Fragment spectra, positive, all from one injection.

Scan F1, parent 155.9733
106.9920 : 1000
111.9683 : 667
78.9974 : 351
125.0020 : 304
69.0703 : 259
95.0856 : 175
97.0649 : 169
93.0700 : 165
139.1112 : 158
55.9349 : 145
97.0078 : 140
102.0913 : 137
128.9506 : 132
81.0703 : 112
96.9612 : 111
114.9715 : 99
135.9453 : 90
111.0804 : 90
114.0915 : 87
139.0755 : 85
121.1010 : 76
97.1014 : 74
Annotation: Unassigned. RT 6 s.

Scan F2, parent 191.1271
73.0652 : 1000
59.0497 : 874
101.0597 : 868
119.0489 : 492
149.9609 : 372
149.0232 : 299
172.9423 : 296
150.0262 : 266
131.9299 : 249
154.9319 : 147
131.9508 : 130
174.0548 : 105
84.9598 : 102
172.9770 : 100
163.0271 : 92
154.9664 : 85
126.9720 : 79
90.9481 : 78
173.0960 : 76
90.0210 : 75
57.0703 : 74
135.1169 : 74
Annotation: Ion C9H19O4+, likely [M+H]+ of C9H18O4; structure open. RT 7 s.
Fragment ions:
- m/z 57.0703 C4H9+ loss of C5H10O4
- m/z 59.0497 C3H7O+ loss of C6H12O3
- m/z 73.0652 C4H9O+ loss of C5H10O3
- m/z 101.0597 C5H9O2+ loss of C4H10O2

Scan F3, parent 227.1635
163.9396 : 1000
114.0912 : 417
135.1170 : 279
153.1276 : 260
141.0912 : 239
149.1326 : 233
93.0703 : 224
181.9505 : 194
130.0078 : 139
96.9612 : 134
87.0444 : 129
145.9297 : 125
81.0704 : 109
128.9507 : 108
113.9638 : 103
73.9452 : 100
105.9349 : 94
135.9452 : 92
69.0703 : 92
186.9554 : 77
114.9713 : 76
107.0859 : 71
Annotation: Ion C13H23O3+, likely [M+H]+ of C13H22O3; structure open. Some main peaks are unassigned, so the spectrum may be mixed. RT 51 s.

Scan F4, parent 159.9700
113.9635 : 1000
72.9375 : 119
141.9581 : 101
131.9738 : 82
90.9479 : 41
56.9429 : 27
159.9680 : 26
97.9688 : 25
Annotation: Likely inorganic or metal-containing ion. RT 57 s.

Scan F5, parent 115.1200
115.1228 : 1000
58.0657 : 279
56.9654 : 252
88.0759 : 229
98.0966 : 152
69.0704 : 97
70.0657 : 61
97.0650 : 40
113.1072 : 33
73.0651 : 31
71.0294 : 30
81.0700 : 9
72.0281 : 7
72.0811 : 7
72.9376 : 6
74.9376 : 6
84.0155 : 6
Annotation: Ion formula C6H15N2+; adduct and structure open. RT 63 s.

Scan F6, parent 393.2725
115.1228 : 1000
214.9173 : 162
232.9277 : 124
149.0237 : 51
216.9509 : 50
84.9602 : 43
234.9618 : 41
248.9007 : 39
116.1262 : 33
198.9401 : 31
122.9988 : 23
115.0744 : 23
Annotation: Tentative formulas, best first: C22H37N2O4+ (score 0.20, explains 35%). Small ions: 115.1228 C6H15N2+. RT 69 s.

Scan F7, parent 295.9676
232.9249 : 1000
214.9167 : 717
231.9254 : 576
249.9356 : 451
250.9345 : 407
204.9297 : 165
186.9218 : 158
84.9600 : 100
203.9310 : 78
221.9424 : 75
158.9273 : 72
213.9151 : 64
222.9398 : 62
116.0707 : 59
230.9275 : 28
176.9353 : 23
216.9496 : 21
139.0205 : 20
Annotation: Likely inorganic or metal-containing ion. RT 69 s.

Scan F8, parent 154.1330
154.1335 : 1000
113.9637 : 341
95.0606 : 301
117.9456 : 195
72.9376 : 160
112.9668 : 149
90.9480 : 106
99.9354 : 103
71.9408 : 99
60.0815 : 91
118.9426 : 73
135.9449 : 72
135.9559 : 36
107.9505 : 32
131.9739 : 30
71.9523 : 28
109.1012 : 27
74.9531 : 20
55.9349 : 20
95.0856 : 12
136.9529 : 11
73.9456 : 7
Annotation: Tentative composition C8H16N3+. A better scan would help confirm this. RT 74 s.

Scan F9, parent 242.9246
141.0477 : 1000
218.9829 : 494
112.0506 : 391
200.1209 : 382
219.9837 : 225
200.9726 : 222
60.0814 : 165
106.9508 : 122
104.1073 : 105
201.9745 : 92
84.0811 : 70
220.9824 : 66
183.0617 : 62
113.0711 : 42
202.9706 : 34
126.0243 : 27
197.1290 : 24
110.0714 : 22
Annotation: Likely inorganic or metal-containing ion. A better scan would help confirm this. RT 75 s.

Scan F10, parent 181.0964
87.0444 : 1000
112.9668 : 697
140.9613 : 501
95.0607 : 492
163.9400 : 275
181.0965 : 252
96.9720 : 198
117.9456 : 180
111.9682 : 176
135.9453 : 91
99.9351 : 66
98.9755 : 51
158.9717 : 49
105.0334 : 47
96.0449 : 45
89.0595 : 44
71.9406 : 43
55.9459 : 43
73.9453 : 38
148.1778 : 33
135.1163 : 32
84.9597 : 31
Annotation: Tentative composition C9H13N2O2+. Some main peaks are unassigned, so the spectrum may be mixed. RT 76 s.

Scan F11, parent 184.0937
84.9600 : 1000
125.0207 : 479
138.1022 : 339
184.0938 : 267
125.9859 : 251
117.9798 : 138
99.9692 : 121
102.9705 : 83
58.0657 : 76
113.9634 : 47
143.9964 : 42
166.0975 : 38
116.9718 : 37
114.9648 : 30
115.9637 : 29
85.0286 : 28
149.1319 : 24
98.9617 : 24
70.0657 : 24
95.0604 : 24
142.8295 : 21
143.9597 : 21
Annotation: Ion formula C7H15NNaO3+; adduct and structure open. This ion alone may not settle the call. Some main peaks are unassigned, so the spectrum may be mixed. RT 78 s.

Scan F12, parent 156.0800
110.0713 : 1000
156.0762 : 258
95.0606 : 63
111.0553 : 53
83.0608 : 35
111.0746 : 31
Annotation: No annotation. RT 78 s.

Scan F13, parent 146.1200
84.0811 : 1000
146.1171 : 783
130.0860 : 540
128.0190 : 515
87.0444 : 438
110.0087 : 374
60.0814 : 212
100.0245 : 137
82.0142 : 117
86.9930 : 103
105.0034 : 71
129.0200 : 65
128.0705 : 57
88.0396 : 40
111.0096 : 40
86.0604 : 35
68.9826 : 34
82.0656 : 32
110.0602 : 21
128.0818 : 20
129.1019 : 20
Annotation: Small ions: 60.0814 C3H10N+. RT 78 s.

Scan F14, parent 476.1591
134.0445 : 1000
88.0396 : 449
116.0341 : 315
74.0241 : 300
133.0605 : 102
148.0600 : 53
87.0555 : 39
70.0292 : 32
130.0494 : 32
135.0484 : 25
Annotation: Tentative formulas, best first: C29H22N3O4+ (score 0.30, explains 96%). Small ions: 116.0341 C4H6NO3+, 88.0396 C3H6NO2+, 74.0241 C2H4NO2+. RT 88 s.

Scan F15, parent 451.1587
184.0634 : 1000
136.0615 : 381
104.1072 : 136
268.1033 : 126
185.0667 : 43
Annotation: Small ions: 136.0615 C5H6N5+, 104.1072 C5H14NO+. Commonly read as 136.0615 (protonated adenine), though other structures fit. RT 90 s.

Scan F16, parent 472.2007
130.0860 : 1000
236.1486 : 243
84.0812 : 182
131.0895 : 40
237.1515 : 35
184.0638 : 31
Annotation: Tentative composition C18H34NO13+. RT 90 s.
Fragment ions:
- m/z 84.0812 C5H10N+
- m/z 130.0860 C6H12NO2+
- m/z 236.1486 C10H22NO5+

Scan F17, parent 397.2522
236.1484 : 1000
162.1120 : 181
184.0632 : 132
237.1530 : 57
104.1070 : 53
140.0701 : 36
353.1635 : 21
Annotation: Tentative formulas, best first: C17H37N2O8+ (score 0.11, explains 84%). Small ions: 104.1070 C5H14NO+. RT 91 s.

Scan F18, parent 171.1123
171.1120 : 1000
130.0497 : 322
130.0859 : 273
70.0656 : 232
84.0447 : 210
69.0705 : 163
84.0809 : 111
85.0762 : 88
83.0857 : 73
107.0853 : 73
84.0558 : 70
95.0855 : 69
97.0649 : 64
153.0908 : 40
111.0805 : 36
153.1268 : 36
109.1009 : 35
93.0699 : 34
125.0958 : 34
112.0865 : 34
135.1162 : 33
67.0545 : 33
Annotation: Tentative composition C8H15N2O2+. RT 92 s.
Fragment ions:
- m/z 67.0545 C5H7+ loss of C3H8N2O2
- m/z 69.0705 C5H9+ loss of C3H6N2O2
- m/z 70.0656 C4H8N+ loss of C4H7NO2
- m/z 83.0857 C6H11+ loss of C2H4N2O2
- m/z 84.0447 C4H6NO+ loss of C4H9NO
- m/z 84.0809 C5H10N+ loss of C3H5NO2
- m/z 85.0762 C4H9N2+ loss of C4H6O2
- m/z 93.0699 C7H9+ loss of CH6N2O2
- m/z 95.0855 C7H11+ loss of CH4N2O2
- m/z 97.0649 C6H9O+ loss of C2H6N2O
- m/z 111.0805 C7H11O+ loss of CH4N2O
- m/z 130.0859 C6H12NO2+ loss of C2H3N
- m/z 171.1120 precursor

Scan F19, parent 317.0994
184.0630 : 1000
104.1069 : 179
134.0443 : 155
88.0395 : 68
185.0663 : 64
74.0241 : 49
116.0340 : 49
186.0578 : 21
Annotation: Small ions: 104.1069 C5H14NO+, 88.0395 C3H6NO2+. Commonly read as 104.1069 (choline), though other structures fit. RT 93 s.

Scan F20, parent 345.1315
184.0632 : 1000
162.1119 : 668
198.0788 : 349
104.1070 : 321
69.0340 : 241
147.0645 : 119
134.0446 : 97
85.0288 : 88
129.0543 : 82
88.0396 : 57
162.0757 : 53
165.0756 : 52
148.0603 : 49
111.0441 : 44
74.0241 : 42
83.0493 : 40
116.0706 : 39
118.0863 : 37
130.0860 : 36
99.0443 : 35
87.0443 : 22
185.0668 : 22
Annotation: Small ions: 129.0543 C6H9O3+, 104.1070 C5H14NO+, 88.0396 C3H6NO2+, 85.0288 C4H5O2+, 69.0340 C4H5O+. Commonly read as 104.1070 (choline), though other structures fit. RT 93 s.

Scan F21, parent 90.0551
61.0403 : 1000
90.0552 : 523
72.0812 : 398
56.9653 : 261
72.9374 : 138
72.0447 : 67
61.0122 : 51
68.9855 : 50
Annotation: Ion formula C3H8NO2+; adduct and structure open. A better scan would help confirm this. Some main peaks are unassigned, so the spectrum may be mixed. RT 94 s.

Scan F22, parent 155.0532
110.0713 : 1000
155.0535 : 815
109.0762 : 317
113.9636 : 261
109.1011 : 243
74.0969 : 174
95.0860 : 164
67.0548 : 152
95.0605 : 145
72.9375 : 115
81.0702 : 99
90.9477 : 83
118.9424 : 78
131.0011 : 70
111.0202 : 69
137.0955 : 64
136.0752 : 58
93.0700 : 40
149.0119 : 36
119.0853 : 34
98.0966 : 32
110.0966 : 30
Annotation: Ion formula C3H8N4NaO2+; adduct and structure open. This ion alone may not settle the call. Some main peaks are unassigned, so the spectrum may be mixed. RT 95 s.

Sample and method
Organisms in the study include: Bacteria, Fungi
Mass spectrometer: Q Exactive Plus
Sample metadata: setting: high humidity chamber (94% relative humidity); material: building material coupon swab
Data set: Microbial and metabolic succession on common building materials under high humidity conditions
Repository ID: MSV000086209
